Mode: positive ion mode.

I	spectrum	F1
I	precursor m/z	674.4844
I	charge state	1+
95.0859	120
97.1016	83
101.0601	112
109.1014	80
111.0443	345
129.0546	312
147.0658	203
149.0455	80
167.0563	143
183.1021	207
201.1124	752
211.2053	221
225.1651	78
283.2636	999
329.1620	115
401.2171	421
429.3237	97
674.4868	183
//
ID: Ion C36H68NO10+, likely [M+NH4]+ of C36H64O10; structure open. (p = 0.72). It comes off at 11.5 min.
Fragment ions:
- m/z 674.4868 C36H68NO10+ (precursor)
- m/z 401.2171 C20H33O8+
- m/z 329.1620 C19H23NO4+•
- m/z 283.2636 C18H35O2+
- m/z 211.2053 C14H27O+
- m/z 201.1124 C10H17O4+
- m/z 183.1021 C10H15O3+
- m/z 149.0455 C5H9O5+
- m/z 111.0443 C6H7O2+
- m/z 109.1014 C8H13+
- m/z 101.0601 C5H9O2+
- m/z 97.1016 C7H13+
- m/z 95.0859 C7H11+

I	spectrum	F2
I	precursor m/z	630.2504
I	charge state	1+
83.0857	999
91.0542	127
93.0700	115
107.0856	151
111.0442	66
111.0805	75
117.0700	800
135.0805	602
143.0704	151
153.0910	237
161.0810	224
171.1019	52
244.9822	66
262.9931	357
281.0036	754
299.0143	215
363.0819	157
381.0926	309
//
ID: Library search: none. Tentative formulas, best first: C27H40N3O14+ (97% of fragment height). Under C27H40N3O14+: fragment formulas: 381.0926 C16H17N2O9+, 363.0819 C16H15N2O8+, 299.0143 C10H7N2O9+, 171.1019 C9H15O3+, 161.0810 C7H13O4+, 153.0910 C9H13O2+, 143.0704 C7H11O3+, 135.0805 C9H11O+, 117.0700 C9H9+, 111.0805 C7H11O+, 111.0442 C6H7O2+, 107.0856 C8H11+, 93.0700 C7H9+, 91.0542 C7H7+, 83.0857 C6H11+. It comes off at 11.1 min.

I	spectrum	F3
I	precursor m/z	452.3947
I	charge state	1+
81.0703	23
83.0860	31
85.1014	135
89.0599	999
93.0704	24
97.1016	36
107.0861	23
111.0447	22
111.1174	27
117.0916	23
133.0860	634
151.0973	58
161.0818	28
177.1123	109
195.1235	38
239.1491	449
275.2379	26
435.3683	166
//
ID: [M+NH4]+ of C24H50O6; probably CCCCCCCCCCCCCCOCCOCCOCCOCCOCCO or a near isomer. (p = 0.73). It comes off at 11.5 min.
Candidates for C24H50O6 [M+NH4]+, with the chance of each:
- 0.73 CCCCCCCCCCCCCCOCCOCCOCCOCCOCCO
- 0.27 other
Fragment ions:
- m/z 435.3683 C24H51O6+
- m/z 239.1491 C10H23O6+
- m/z 151.0973 C6H15O4+
- m/z 85.1014 C6H13+

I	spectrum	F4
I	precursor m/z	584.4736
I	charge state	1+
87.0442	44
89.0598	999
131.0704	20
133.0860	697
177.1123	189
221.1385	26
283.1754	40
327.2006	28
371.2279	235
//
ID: [M+NH4]+ of C30H62O9; a weak lead is CCCCCCCCCCCCCCOCCOCCOCCOCCOCCOCCOCCOCCO or something close to it. (p = 0.60). It comes off at 11.3 min.
Candidates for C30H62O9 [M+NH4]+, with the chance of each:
- 0.60 CCCCCCCCCCCCCCOCCOCCOCCOCCOCCOCCOCCOCCO
- 0.40 other
Fragment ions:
- m/z 371.2279 C16H35O9+
- m/z 177.1123 C8H17O4+
- m/z 133.0860 C6H13O3+
- m/z 89.0598 C4H9O2+
- m/z 87.0442 C4H7O2+

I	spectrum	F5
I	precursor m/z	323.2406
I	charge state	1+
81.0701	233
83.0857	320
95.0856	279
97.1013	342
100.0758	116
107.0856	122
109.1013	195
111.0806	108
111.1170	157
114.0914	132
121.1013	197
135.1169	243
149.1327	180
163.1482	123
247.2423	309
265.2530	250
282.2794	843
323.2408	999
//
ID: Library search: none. No formula scored well. Fragments with one fitting formula: 163.1482 C12H19+, 149.1327 C11H17+, 135.1169 C10H15+, 121.1013 C9H13+, 114.0914 C6H12NO+, 111.1170 C8H15+, 111.0806 C7H11O+, 109.1013 C8H13+, 107.0856 C8H11+, 100.0758 C5H10NO+, 97.1013 C7H13+, 95.0856 C7H11+, 83.0857 C6H11+, 81.0701 C6H9+. It comes off at 11.3 min.

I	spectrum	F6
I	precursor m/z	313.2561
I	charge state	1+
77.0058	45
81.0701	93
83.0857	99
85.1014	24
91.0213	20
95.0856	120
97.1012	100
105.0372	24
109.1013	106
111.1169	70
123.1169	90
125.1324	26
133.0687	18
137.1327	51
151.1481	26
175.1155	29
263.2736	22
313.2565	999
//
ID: Best ion formula, uncertain: C19H37OS+. (p = 0.85). It comes off at 11.2 min.
Fragment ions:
- m/z 313.2565 C19H37OS+ (precursor)
- m/z 263.2736 C19H35+
- m/z 175.1155 C9H19OS+
- m/z 151.1481 C11H19+
- m/z 137.1327 C10H17+
- m/z 133.0687 C6H13OS+
- m/z 125.1324 C9H17+
- m/z 123.1169 C9H15+
- m/z 111.1169 C8H15+
- m/z 109.1013 C8H13+
- m/z 105.0372 C4H9OS+
- m/z 97.1012 C7H13+
- m/z 95.0856 C7H11+
- m/z 91.0213 C3H7OS+
- m/z 85.1014 C6H13+
- m/z 83.0857 C6H11+
- m/z 81.0701 C6H9+
- m/z 77.0058 C2H5OS+

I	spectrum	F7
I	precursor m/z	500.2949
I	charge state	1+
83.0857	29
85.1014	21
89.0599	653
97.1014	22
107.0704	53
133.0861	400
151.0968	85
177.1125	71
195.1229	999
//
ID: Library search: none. No formula scored well. Fragments with one fitting formula: 151.0968 C6H15O4+, 133.0861 C6H13O3+, 107.0704 C4H11O3+, 89.0599 C4H9O2+. Possible markers: 133.0861 (polyethylene glycol unit), 89.0599 (polyethylene glycol unit). It comes off at 11.3 min.

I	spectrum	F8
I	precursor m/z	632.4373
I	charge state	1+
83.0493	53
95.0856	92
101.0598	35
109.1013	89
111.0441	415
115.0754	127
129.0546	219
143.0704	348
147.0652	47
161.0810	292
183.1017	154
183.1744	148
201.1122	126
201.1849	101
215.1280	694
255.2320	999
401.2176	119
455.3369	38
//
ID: [M+NH4]+ of C33H58O10; a weak lead is CCCCCCCC(=O)OCCCCCC(=O)OCCCCCC(=O)OCCCCCC(=O)OCCCCCC(=O)OC or something close to it. (p = 0.50). It comes off at 11.5 min.
Fragment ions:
- m/z 401.2176 C20H33O8+
- m/z 255.2320 C16H31O2+
- m/z 215.1280 C11H19O4+
- m/z 201.1849 C12H25O2+
- m/z 201.1122 C10H17O4+
- m/z 183.1744 C12H23O+
- m/z 183.1017 C10H15O3+
- m/z 161.0810 C7H13O4+
- m/z 143.0704 C7H11O3+
- m/z 115.0754 C6H11O2+
- m/z 111.0441 C6H7O2+
- m/z 109.1013 C8H13+
- m/z 95.0856 C7H11+
- m/z 83.0493 C5H7O+

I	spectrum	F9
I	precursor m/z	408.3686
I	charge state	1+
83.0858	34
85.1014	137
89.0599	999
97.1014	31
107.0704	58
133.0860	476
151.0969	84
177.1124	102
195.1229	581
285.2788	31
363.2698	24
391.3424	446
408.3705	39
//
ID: [M+NH4]+ of C22H46O5; a weak lead is 2-[2-[2-(2-tetradecoxyethoxy)ethoxy]ethoxy]ethanol, CCCCCCCCCCCCCCOCCOCCOCCOCCO or something close to it. (p = 0.69). It comes off at 11.5 min.
Candidates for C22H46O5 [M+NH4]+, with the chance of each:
- 0.69 2-[2-[2-(2-tetradecoxyethoxy)ethoxy]ethoxy]ethanol, CCCCCCCCCCCCCCOCCOCCOCCOCCO
- 0.31 other
Fragment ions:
- m/z 408.3705 C22H50NO5+ (precursor)
- m/z 391.3424 C22H47O5+
- m/z 195.1229 C8H19O5+
- m/z 151.0969 C6H15O4+
- m/z 107.0704 C4H11O3+
- m/z 85.1014 C6H13+

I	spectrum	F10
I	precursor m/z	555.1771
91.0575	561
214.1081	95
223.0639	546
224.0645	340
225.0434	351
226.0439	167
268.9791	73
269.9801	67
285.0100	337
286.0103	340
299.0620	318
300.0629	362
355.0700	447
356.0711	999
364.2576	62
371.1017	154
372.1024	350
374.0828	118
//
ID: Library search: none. No formula scored well. It comes off at 11.3 min.

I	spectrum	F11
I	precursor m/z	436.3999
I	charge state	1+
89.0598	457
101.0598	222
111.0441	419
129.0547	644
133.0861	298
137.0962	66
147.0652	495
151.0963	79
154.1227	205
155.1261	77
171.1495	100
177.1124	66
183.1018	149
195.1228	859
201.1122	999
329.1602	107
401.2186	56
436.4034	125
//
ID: Best ion formula, uncertain: C24H54NO5+. (p = 0.86). It comes off at 11.4 min.
Fragment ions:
- m/z 436.4034 C24H54NO5+ (precursor)
- m/z 195.1228 C8H19O5+
- m/z 154.1227 C9H16NO+
- m/z 151.0963 C6H15O4+
- m/z 137.0962 C9H13O+
- m/z 111.0441 C6H7O2+
- m/z 101.0598 C5H9O2+

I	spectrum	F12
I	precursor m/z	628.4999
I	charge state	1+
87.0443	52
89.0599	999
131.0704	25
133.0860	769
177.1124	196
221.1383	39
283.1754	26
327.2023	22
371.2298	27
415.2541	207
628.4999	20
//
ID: [M+NH4]+ of C32H66O10; a weak lead is CCCCCCCCCCCCCCOCCOCCOCCOCCOCCOCCOCCOCCOCCO or something close to it. (p = 0.66). It comes off at 11.3 min.
Candidates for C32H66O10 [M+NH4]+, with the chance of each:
- 0.66 CCCCCCCCCCCCCCOCCOCCOCCOCCOCCOCCOCCOCCOCCO
- 0.34 other
Fragment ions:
- m/z 628.4999 C32H70NO10+ (precursor)
- m/z 415.2541 C18H39O10+
- m/z 177.1124 C8H17O4+
- m/z 133.0860 C6H13O3+
- m/z 89.0599 C4H9O2+
- m/z 87.0443 C4H7O2+

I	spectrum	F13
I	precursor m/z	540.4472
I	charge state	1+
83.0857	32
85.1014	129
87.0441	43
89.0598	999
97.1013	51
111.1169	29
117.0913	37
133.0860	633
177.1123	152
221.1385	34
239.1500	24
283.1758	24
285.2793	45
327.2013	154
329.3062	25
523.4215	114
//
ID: [M+NH4]+ of C28H58O8; a weak lead is CCCCCCCCCCCCCCOCCOCCOCCOCCOCCOCCOCCO or something close to it. (p = 0.59). It comes off at 11.4 min.
Candidates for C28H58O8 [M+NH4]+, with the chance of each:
- 0.59 CCCCCCCCCCCCCCOCCOCCOCCOCCOCCOCCOCCO
- 0.41 other
Fragment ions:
- m/z 523.4215 C28H59O8+
- m/z 327.2013 C14H31O8+
- m/z 285.2793 C18H37O2+
- m/z 97.1013 C7H13+
- m/z 87.0441 C4H7O2+
- m/z 85.1014 C6H13+

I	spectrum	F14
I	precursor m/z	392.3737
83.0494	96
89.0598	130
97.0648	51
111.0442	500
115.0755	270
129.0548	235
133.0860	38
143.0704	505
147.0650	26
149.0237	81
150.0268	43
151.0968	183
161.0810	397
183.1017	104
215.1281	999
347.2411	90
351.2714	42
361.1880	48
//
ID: Best ion formula, uncertain: C22H50NO4+. It comes off at 11.4 min.

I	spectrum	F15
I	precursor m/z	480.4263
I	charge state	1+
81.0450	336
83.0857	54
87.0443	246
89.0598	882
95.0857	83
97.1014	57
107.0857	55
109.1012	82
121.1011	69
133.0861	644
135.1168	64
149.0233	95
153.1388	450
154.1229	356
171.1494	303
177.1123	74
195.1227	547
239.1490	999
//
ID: Best ion formula, uncertain: C26H58NO6+. (p = 0.68). It comes off at 11.4 min.
Fragment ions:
- m/z 239.1490 C10H23O6+
- m/z 195.1227 C8H19O5+
- m/z 154.1229 C9H16NO+
- m/z 135.1168 C10H15+
- m/z 121.1011 C9H13+
- m/z 109.1012 C8H13+
- m/z 107.0857 C8H11+
- m/z 97.1014 C7H13+
- m/z 95.0857 C7H11+
- m/z 87.0443 C4H7O2+
- m/z 83.0857 C6H11+

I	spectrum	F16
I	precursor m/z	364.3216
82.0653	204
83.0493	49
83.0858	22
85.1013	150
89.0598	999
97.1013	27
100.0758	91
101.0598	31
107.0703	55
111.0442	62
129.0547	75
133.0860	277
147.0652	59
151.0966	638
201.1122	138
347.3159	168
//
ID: Composition C23H42NO2+; not identified further. A better scan would help confirm this. (p = 0.97). It comes off at 11.5 min.
Fragment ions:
- m/z 111.0442 C6H7O2+
- m/z 100.0758 C5H10NO+
- m/z 85.1013 C6H13+
- m/z 83.0493 C5H7O+
- m/z 82.0653 C5H8N+

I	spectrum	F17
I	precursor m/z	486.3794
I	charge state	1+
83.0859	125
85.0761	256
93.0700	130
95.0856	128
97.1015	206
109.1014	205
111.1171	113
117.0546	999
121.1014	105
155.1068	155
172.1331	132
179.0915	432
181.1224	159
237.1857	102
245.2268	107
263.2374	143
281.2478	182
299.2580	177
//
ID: Ion C27H52NO6+, likely [M+NH4]+ of C27H48O6; structure open. A better scan would help confirm this. (p = 0.87). It comes off at 11.5 min.
Fragment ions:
- m/z 299.2580 C18H35O3+
- m/z 281.2478 C18H33O2+
- m/z 263.2374 C18H31O+
- m/z 245.2268 C18H29+
- m/z 237.1857 C15H25O2+
- m/z 181.1224 C11H17O2+
- m/z 179.0915 C7H15O5+
- m/z 172.1331 C9H18NO2+
- m/z 155.1068 C9H15O2+
- m/z 121.1014 C9H13+
- m/z 117.0546 C5H9O3+
- m/z 111.1171 C8H15+
- m/z 109.1014 C8H13+
- m/z 97.1015 C7H13+
- m/z 95.0856 C7H11+
- m/z 93.0700 C7H9+
- m/z 83.0859 C6H11+

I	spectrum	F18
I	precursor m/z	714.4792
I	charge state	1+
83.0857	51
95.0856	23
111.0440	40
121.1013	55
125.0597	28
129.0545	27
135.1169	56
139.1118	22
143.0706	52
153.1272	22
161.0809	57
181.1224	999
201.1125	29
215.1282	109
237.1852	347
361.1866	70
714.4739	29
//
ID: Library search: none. Tentative formulas, best first: C38H68NO11+ (100% of fragment height). Under C38H68NO11+: assigned ions: 361.1866 C17H29O8+, 237.1852 C15H25O2+, 215.1282 C11H19O4+, 181.1224 C11H17O2+, 161.0809 C7H13O4+, 143.0706 C7H11O3+, 135.1169 C10H15+, 121.1013 C9H13+, 83.0857 C6H11+. It comes off at 11.3 min.

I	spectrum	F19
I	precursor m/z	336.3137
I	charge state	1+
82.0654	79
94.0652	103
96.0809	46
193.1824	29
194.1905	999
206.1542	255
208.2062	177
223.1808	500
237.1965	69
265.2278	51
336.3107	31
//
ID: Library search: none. No formula scored well. Fragments with one fitting formula: 94.0652 C6H8N+, 82.0654 C5H8N+. It comes off at 11.3 min.

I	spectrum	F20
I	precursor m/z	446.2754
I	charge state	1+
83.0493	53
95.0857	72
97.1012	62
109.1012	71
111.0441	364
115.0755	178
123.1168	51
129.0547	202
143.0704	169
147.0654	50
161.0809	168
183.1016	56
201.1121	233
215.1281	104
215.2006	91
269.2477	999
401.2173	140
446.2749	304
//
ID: Ion C22H40NO8+, likely [M+NH4]+ of C22H36O8; structure open. (p = 0.85). It comes off at 11.6 min.
Fragment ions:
- m/z 446.2749 C22H40NO8+ (precursor)
- m/z 401.2173 C20H33O8+
- m/z 269.2477 C17H33O2+
- m/z 215.2006 C13H27O2+
- m/z 215.1281 C11H19O4+
- m/z 201.1121 C10H17O4+
- m/z 183.1016 C10H15O3+
- m/z 161.0809 C7H13O4+
- m/z 143.0704 C7H11O3+
- m/z 123.1168 C9H15+
- m/z 115.0755 C6H11O2+
- m/z 111.0441 C6H7O2+
- m/z 109.1012 C8H13+
- m/z 97.1012 C7H13+
- m/z 95.0857 C7H11+
- m/z 83.0493 C5H7O+

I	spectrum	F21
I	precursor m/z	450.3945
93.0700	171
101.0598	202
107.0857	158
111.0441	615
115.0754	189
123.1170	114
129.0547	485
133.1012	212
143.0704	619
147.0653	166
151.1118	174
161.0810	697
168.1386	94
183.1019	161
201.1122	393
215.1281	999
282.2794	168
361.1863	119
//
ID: Ion C28H52NO3+, likely [M+H]+ of C28H51NO3; structure open. A better scan would help confirm this. (p = 0.93). It comes off at 11.5 min.
Candidates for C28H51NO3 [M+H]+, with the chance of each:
- 0.13 CCCCCCCCC=CCCCCCCCC(=O)NCC1(CC(=O)OC)CCCCC1 (in silico)
- 0.87 other
Fragment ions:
- m/z 282.2794 C18H36NO+
- m/z 183.1019 C10H15O3+
- m/z 168.1386 C10H18NO+
- m/z 151.1118 C10H15O+
- m/z 143.0704 C7H11O3+
- m/z 133.1012 C10H13+
- m/z 123.1170 C9H15+
- m/z 115.0754 C6H11O2+
- m/z 111.0441 C6H7O2+
- m/z 107.0857 C8H11+
- m/z 101.0598 C5H9O2+
- m/z 93.0700 C7H9+

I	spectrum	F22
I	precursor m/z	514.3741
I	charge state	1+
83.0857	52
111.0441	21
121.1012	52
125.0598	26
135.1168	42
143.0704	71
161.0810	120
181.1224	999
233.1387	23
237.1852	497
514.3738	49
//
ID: Best ion formula, uncertain: C28H52NO7+. (p = 0.83). It comes off at 11.2 min.
Fragment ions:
- m/z 514.3738 C28H52NO7+ (precursor)
- m/z 237.1852 C15H25O2+
- m/z 181.1224 C11H17O2+
- m/z 161.0810 C7H13O4+
- m/z 143.0704 C7H11O3+
- m/z 135.1168 C10H15+
- m/z 121.1012 C9H13+
- m/z 83.0857 C6H11+

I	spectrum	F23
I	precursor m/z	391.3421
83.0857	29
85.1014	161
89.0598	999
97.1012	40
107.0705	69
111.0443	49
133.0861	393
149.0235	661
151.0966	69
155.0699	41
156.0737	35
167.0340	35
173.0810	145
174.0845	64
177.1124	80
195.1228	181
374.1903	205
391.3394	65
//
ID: [M+H]+ of C22H46O5; a weak lead is 2-[2-[2-(2-tetradecoxyethoxy)ethoxy]ethoxy]ethanol, CCCCCCCCCCCCCCOCCOCCOCCOCCO or something close to it. Likely class: Organooxygen compounds. (p = 0.69). It comes off at 11.5 min.
Candidates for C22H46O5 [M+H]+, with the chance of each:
- 0.69 2-[2-[2-(2-tetradecoxyethoxy)ethoxy]ethoxy]ethanol, CCCCCCCCCCCCCCOCCOCCOCCOCCO
- 0.31 other
Fragment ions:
- m/z 391.3394 C22H47O5+ (precursor)
- m/z 195.1228 C8H19O5+
- m/z 151.0966 C6H15O4+
- m/z 111.0443 C6H7O2+
- m/z 107.0705 C4H11O3+
- m/z 85.1014 C6H13+

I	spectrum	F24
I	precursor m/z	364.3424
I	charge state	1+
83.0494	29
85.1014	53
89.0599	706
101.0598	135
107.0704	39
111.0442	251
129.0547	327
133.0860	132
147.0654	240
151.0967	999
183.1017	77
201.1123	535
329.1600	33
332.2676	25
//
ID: Ion C20H46NO4+, likely [M+NH4]+ of C20H42O4; structure open. (p = 0.81). It comes off at 11.4 min.
Candidates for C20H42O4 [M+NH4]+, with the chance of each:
- 0.46 2-[2-(2-tetradecoxyethoxy)ethoxy]ethanol, CCCCCCCCCCCCCCOCCOCCOCCO
- 0.11 2-[2-(2-tetradecan-2-yloxyethoxy)ethoxy]ethanol, CCCCCCCCCCCCC(C)OCCOCCOCCO
- 0.43 other
Fragment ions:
- m/z 151.0967 C6H15O4+
- m/z 101.0598 C5H9O2+
- m/z 85.1014 C6H13+

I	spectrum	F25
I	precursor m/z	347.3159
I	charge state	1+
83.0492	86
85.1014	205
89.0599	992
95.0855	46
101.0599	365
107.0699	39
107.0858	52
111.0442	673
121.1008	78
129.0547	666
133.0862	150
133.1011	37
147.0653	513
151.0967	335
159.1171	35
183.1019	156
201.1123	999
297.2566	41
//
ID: Ion C20H43O4+, likely [M+H]+ of C20H42O4; structure open. It comes off at 11.5 min.

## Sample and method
Source given for the study: environmental samples
MS platform: Q Exactive
Study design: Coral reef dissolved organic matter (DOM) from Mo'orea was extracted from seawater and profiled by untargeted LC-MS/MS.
Setting: coral reef, Mo'orea
Material: seawater DOM (PPL extract)
Method: Q Exactive LC-MS/MS, PPL extract
Data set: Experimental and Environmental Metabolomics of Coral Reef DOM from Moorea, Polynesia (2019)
